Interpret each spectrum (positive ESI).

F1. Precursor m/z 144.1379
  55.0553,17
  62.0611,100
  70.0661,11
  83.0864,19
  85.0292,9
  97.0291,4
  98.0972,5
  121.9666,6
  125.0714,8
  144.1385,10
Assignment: By mass alone: 98.0972 C6H12N+, 83.0864 C6H11+, 70.0661 C4H8N+, 62.0611 C2H8NO+, 55.0553 C4H7+. No confident formula. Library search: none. Eluted at 6.5 min.

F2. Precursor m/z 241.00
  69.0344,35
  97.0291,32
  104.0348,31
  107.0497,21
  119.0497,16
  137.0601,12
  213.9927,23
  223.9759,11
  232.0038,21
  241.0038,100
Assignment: By mass alone: 97.0291 C5H5O2+, 69.0344 C4H5O+. No confident formula. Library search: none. Eluted at 6.5 min.

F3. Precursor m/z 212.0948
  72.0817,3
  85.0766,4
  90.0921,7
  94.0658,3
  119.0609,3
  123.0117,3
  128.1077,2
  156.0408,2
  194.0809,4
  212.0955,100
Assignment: By mass alone: 119.0609 C7H7N2+, 94.0658 C6H8N+, 90.0921 C4H12NO+, 85.0766 C4H9N2+, 72.0817 C4H10N+. No confident formula. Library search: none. Eluted at 6.5 min.

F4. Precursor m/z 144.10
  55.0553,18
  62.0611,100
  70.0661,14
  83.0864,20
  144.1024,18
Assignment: By mass alone: 70.0661 C4H8N+, 62.0611 C2H8NO+. No confident formula. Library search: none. Eluted at 6.6 min.

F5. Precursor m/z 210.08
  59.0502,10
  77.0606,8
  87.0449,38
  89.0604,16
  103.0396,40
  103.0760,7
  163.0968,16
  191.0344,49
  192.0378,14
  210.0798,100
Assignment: By mass alone: 103.0396 C4H7O3+, 89.0604 C4H9O2+, 87.0449 C4H7O2+, 77.0606 C3H9O2+, 59.0502 C3H7O+. No confident formula. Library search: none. Eluted at 6.6 min.

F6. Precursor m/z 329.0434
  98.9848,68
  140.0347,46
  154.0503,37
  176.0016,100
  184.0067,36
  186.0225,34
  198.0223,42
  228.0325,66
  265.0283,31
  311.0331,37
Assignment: By mass alone: 140.0347 C6H6NO3+. No confident formula. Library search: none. Eluted at 6.6 min.

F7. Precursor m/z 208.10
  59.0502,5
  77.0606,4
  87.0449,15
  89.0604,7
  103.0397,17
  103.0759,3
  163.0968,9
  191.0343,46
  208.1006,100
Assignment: By mass alone: 103.0397 C4H7O3+, 89.0604 C4H9O2+, 87.0449 C4H7O2+, 77.0606 C3H9O2+, 59.0502 C3H7O+. No confident formula. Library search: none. Eluted at 6.6 min.

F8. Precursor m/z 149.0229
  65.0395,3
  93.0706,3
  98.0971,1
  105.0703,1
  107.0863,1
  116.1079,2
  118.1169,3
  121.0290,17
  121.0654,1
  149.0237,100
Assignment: By mass alone: 65.0395 C5H5+. No confident formula. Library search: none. Eluted at 6.6 min.

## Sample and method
Source: Paenibacillus_sp
Acquired on: Q Exactive
Preparation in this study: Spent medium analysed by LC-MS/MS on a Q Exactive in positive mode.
Run details: treatment: bacterial isolate incubation in plant exudates; method: Q Exactive, positive mode, LC-MS/MS; material: spent medium; strain: URHA0014
Title: Avena isolates exudates uptake
